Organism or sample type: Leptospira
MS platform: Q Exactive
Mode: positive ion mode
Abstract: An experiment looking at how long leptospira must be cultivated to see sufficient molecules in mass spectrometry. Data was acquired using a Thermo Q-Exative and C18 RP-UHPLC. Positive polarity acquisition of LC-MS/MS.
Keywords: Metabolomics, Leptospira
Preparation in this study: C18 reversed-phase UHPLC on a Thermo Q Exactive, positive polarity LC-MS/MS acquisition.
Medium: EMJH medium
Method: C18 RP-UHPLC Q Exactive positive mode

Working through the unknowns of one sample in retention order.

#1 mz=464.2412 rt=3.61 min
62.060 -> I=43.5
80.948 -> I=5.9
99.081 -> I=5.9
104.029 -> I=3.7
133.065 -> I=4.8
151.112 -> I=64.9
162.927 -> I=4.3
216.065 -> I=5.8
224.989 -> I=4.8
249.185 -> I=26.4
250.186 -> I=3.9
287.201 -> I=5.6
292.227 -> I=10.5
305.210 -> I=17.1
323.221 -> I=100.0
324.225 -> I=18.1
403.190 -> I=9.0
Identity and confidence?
Losses from the precursor: C2H8NO4P to 323.221. By mass alone: 151.112 C10H15O+, 99.081 C6H11O+, 62.060 C2H8NO+.

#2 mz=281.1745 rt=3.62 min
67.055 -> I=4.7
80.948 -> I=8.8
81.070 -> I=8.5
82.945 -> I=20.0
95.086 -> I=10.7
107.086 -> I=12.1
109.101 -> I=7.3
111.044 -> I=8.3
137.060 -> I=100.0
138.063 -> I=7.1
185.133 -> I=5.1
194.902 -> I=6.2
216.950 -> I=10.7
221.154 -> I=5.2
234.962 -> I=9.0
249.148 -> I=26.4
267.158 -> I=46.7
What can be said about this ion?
Ion C16H25O4+, likely [M+H]+ of C16H24O4; structure open. Estimated probability 0.80.
Fragment ions: 249.148 C15H21O3+ (loss of CH4O); 221.154 C14H21O2+ (loss of C2H4O2); 185.133 C14H17+ (loss of C2H8O4); 137.060 C8H9O2+ (loss of C8H16O2); 111.044 C6H7O2+ (loss of C10H18O2); 109.101 C8H13+ (loss of C8H12O4); 107.086 C8H11+ (loss of C8H14O4); 95.086 C7H11+ (loss of C9H14O4); 81.070 C6H9+; 67.055 C5H7+

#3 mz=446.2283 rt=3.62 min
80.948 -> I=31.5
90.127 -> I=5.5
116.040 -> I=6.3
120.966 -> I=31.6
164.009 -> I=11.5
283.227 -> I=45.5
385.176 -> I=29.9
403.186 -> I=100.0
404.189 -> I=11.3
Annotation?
A weak lead: LPE 14:1, C19H38NO7P, [M+Na]+. Estimated probability 0.53.
Fragment ions: 403.186 C17H33NaO7P+ (loss of C2H5N); 385.176 C17H31NaO6P+ (loss of C2H7NO); 283.227 C17H31O3+ (loss of C2H7NNaO4P); 164.009 C2H8NNaO4P+
